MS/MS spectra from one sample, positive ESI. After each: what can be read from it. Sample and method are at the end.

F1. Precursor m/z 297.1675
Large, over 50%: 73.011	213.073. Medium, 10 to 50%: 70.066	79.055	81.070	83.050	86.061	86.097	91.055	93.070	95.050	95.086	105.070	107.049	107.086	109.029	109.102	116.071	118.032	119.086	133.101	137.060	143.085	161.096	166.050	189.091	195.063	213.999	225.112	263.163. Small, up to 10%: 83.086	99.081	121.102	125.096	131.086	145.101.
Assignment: Fragments with one fitting formula: 143.085 C11H11+, 133.101 C10H13+, 131.086 C10H11+, 125.096 C8H13O+, 121.102 C9H13+, 119.086 C9H11+, 116.071 C5H10NO2+, 109.102 C8H13+, 107.086 C8H11+, 105.070 C8H9+, 99.081 C6H11O+, 95.086 C7H11+, 95.050 C6H7O+, 93.070 C7H9+, 91.055 C7H7+, 86.097 C5H12N+, 86.061 C4H8NO+, 83.086 C6H11+, 83.050 C5H7O+. Retention time: 9.0 min.

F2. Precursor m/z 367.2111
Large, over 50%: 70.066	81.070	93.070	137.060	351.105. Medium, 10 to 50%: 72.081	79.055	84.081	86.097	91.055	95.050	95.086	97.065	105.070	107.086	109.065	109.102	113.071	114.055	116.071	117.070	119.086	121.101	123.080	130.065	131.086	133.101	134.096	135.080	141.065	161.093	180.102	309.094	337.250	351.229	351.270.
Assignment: Fragments with one fitting formula: 161.093 C6H13N2O3+, 135.080 C9H11O+, 134.096 C9H12N+, 133.101 C10H13+, 131.086 C10H11+, 130.065 C9H8N+, 123.080 C8H11O+, 121.101 C9H13+, 119.086 C9H11+, 117.070 C9H9+, 116.071 C5H10NO2+, 114.055 C5H8NO2+, 113.071 C5H9N2O+, 109.102 C8H13+, 109.065 C7H9O+, 107.086 C8H11+, 105.070 C8H9+, 97.065 C6H9O+, 95.086 C7H11+, 95.050 C6H7O+, 93.070 C7H9+, 91.055 C7H7+, 86.097 C5H12N+, 84.081 C5H10N+, 81.070 C6H9+, 79.055 C6H7+, 72.081 C4H10N+. Retention time: 9.0 min.

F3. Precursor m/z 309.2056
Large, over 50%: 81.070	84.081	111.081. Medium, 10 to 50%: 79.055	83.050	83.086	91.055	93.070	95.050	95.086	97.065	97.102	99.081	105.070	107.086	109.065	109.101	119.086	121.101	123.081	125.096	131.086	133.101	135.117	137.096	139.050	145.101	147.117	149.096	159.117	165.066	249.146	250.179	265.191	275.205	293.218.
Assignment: Fragments with one fitting formula: 159.117 C12H15+, 149.096 C10H13O+, 147.117 C11H15+, 145.101 C11H13+, 137.096 C9H13O+, 135.117 C10H15+, 133.101 C10H13+, 131.086 C10H11+, 125.096 C8H13O+, 123.081 C8H11O+, 121.101 C9H13+, 119.086 C9H11+, 111.081 C7H11O+, 109.101 C8H13+, 109.065 C7H9O+, 107.086 C8H11+, 105.070 C8H9+, 99.081 C6H11O+, 97.102 C7H13+, 97.065 C6H9O+, 95.086 C7H11+, 95.050 C6H7O+, 93.070 C7H9+, 91.055 C7H7+, 84.081 C5H10N+, 83.086 C6H11+, 83.050 C5H7O+, 81.070 C6H9+. Retention time: 9.1 min.

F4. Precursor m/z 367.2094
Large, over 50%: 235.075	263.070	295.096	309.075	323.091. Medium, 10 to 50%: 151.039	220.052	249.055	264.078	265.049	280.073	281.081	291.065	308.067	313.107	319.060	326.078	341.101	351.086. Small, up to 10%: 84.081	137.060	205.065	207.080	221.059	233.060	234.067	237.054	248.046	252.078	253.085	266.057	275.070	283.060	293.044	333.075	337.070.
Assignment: Fragments with one fitting formula: 151.039 C8H7O3+, 84.081 C5H10N+. Retention time: 9.1 min.

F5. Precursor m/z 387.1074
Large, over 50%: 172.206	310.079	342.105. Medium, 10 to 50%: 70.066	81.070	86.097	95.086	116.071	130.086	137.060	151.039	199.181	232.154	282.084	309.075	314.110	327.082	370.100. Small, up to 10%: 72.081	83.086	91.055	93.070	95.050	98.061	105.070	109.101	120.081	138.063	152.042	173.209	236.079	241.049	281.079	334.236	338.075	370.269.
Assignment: Fragments with one fitting formula: 172.206 C11H26N+, 137.060 C8H9O2+, 130.086 C6H12NO2+, 120.081 C8H10N+, 116.071 C5H10NO2+, 109.101 C8H13+, 105.070 C8H9+, 98.061 C5H8NO+, 95.086 C7H11+, 93.070 C7H9+, 91.055 C7H7+, 86.097 C5H12N+. Retention time: 9.1 min.

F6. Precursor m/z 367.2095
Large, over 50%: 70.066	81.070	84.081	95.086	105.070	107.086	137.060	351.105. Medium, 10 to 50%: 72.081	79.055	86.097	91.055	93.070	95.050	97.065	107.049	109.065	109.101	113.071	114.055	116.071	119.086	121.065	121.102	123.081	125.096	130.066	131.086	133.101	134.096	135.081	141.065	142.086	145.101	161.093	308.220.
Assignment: Fragments with one fitting formula: 142.086 C7H12NO2+, 137.060 C8H9O2+, 135.081 C9H11O+, 134.096 C9H12N+, 131.086 C10H11+, 130.066 C9H8N+, 125.096 C8H13O+, 123.081 C8H11O+, 121.102 C9H13+, 121.065 C8H9O+, 119.086 C9H11+, 116.071 C5H10NO2+, 114.055 C5H8NO2+, 113.071 C5H9N2O+, 109.101 C8H13+, 109.065 C7H9O+, 107.086 C8H11+, 107.049 C7H7O+, 105.070 C8H9+, 97.065 C6H9O+, 95.086 C7H11+, 95.050 C6H7O+, 93.070 C7H9+, 91.055 C7H7+, 86.097 C5H12N+, 84.081 C5H10N+, 79.055 C6H7+. Retention time: 9.0 min.

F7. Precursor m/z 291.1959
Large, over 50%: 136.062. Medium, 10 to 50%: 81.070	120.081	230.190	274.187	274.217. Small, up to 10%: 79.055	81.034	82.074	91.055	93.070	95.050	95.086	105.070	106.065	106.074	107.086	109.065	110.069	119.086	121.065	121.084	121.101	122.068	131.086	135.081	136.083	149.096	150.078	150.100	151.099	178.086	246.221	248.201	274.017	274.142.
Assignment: Fragments with one fitting formula: 135.081 C9H11O+, 121.065 C8H9O+, 109.065 C7H9O+, 107.086 C8H11+, 105.070 C8H9+, 95.086 C7H11+, 93.070 C7H9+, 91.055 C7H7+, 81.070 C6H9+, 79.055 C6H7+. Retention time: 9.0 min.

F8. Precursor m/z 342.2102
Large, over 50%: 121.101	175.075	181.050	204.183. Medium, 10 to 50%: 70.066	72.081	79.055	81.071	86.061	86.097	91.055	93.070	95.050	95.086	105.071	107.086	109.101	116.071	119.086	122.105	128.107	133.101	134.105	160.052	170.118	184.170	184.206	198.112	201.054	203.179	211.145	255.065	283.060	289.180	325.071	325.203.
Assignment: Fragments with one fitting formula: 170.118 C9H16NO2+, 133.101 C10H13+, 128.107 C7H14NO+, 121.101 C9H13+, 119.086 C9H11+, 116.071 C5H10NO2+, 109.101 C8H13+, 107.086 C8H11+, 105.071 C8H9+, 95.086 C7H11+, 95.050 C6H7O+, 93.070 C7H9+, 91.055 C7H7+, 86.097 C5H12N+. Retention time: 8.9 min.

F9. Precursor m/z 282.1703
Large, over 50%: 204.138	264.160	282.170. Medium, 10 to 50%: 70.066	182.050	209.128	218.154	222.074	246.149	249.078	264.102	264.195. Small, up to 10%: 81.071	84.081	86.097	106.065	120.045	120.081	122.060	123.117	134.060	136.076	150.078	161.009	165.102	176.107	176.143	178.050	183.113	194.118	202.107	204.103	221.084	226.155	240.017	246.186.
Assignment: Best ion formula, uncertain: C15H24NO4+. Confidence 0.89. Retention time: 8.1 min.
Structure candidates for C15H23NO4 [M+H]+, most likely first: 11-azaartemisinin, CC1CCC2C(C)C(O)=NC3OC4(C)CCC1C32OO4: 21%; ethyl 4-[bis(2-hydroxypropyl)amino]benzoate, CCOC(=O)c1ccc(N(CC(C)O)CC(C)O)cc1: 19%; something else: 60%
Fragment ions: m/z 282.170 C15H24NO4+ precursor; m/z 264.160 C15H22NO3+; m/z 246.149 C15H20NO2+; m/z 218.154 C14H20NO+; m/z 204.138 C13H18NO+; m/z 204.103 C12H14NO2+; m/z 202.107 C9H16NO4+; m/z 194.118 C11H16NO2+; m/z 176.143 C12H18N+; m/z 176.107 C11H14NO+; m/z 136.076 C8H10NO+; m/z 134.060 C8H8NO+; m/z 123.117 C9H15+; m/z 122.060 C7H8NO+; m/z 120.081 C8H10N+; m/z 120.045 C7H6NO+; m/z 106.065 C7H8N+; m/z 86.097 C5H12N+; m/z 84.081 C5H10N+; m/z 81.071 C6H9+; m/z 70.066 C4H8N+

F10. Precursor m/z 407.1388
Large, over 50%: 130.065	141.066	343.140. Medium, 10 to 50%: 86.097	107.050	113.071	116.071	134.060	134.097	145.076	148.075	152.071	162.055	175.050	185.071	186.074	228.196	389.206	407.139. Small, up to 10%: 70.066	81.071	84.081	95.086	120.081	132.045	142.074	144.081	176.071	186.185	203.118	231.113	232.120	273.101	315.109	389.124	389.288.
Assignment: Fragments with one fitting formula: 152.071 C8H10NO2+, 148.075 C9H10NO+, 145.076 C9H9N2+, 144.081 C10H10N+, 141.066 C6H9N2O2+, 134.097 C9H12N+, 130.065 C9H8N+, 120.081 C8H10N+, 116.071 C5H10NO2+, 113.071 C5H9N2O+, 107.050 C7H7O+, 95.086 C7H11+, 86.097 C5H12N+, 84.081 C5H10N+. Candidate ion formulas, none certain: C18H23N4O5S+, score 0.09. Retention time: 8.9 min.

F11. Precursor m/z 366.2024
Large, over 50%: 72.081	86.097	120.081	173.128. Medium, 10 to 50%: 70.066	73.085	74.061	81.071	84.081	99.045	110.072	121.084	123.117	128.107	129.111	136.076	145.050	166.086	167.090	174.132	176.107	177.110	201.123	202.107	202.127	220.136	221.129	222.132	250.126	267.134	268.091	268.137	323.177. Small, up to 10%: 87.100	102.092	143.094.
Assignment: [M+H]+ of C18H27N3O5; a weak lead is Thr-Val-Phe, CC(C)C(NC(=O)C(N)C(C)O)C(=O)NC(Cc1ccccc1)C(=O)O or something close to it. Confidence 0.51. Retention time: 8.0 min.
Structure candidates for C18H27N3O5 [M+H]+, most likely first: Val-Thr-Phe, CC(C)C(N)C(=O)NC(C(=O)NC(Cc1ccccc1)C(=O)O)C(C)O: 8%; Thr-Val-Phe, CC(C)C(NC(=O)C(N)C(C)O)C(=O)NC(Cc1ccccc1)C(=O)O: 4%; something else: 88%
Fragment ions: m/z 267.134 C13H19N2O4+; m/z 221.129 C12H17N2O2+; m/z 202.107 C9H16NO4+; m/z 201.123 C9H17N2O3+; m/z 176.107 C11H14NO+; m/z 173.128 C8H17N2O2+; m/z 166.086 C9H12NO2+; m/z 145.050 C6H9O4+; m/z 136.076 C8H10NO+; m/z 128.107 C7H14NO+; m/z 123.117 C9H15+; m/z 120.081 C8H10N+; m/z 110.072 C5H8N3+; m/z 102.092 C5H12NO+; m/z 99.045 C5H7O2+; m/z 86.097 C5H12N+; m/z 84.081 C5H10N+; m/z 81.071 C6H9+; m/z 74.061 C3H8NO+; m/z 72.081 C4H10N+; m/z 70.066 C4H8N+

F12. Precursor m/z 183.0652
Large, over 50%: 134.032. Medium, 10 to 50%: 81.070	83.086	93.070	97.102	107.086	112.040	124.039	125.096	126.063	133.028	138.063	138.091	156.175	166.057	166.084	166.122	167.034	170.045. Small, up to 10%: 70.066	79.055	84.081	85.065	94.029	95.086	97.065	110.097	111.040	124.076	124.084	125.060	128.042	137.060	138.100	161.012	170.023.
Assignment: Ion C9H11O4+, likely [M+H]+ of C9H10O4; structure open. Much of the strong signal is not assigned to this ion. Retention time: 8.2 min.

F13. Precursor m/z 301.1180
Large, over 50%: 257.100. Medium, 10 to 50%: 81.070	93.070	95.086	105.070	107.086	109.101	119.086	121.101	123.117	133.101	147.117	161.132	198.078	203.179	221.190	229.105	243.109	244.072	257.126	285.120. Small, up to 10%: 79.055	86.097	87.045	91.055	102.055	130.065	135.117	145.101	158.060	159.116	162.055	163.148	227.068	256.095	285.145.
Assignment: Best ion formula, uncertain: C16H17N2O4+. This scan alone may not settle the call. Retention time: 8.9 min.

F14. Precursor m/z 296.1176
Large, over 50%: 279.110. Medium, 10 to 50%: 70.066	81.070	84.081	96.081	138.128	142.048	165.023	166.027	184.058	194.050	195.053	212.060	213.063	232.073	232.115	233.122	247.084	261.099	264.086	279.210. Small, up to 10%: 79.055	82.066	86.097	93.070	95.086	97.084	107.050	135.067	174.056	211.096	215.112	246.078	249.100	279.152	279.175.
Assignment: Best ion formula, uncertain: C12H18N5O2S+. This scan alone may not settle the call. Much of the strong signal is not assigned to this ion. Retention time: 8.5 min.

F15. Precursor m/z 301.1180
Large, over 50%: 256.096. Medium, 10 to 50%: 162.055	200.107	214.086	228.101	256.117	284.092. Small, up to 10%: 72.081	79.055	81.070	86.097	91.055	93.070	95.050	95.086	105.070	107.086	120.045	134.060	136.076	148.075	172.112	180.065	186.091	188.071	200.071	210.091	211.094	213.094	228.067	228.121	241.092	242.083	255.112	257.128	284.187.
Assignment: Best ion formula, uncertain: C16H17N2O4+. This scan alone may not settle the call. Retention time: 9.1 min.

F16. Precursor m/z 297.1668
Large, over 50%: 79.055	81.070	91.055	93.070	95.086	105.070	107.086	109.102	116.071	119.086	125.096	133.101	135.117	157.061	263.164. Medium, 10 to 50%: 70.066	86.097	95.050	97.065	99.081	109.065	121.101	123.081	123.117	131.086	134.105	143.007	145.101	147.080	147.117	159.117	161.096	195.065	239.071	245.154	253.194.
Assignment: Fragments with one fitting formula: 159.117 C12H15+, 147.117 C11H15+, 145.101 C11H13+, 135.117 C10H15+, 133.101 C10H13+, 131.086 C10H11+, 125.096 C8H13O+, 123.117 C9H15+, 121.101 C9H13+, 119.086 C9H11+, 116.071 C5H10NO2+, 109.102 C8H13+, 107.086 C8H11+, 105.070 C8H9+, 99.081 C6H11O+, 97.065 C6H9O+, 95.086 C7H11+, 95.050 C6H7O+, 93.070 C7H9+, 91.055 C7H7+, 86.097 C5H12N+. Retention time: 9.0 min.

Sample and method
Organism or sample type: Streptomyces scabies
Instrument: Q Exactive
Sample: genotype: knockout; extract: methanol; medium: OBA
Data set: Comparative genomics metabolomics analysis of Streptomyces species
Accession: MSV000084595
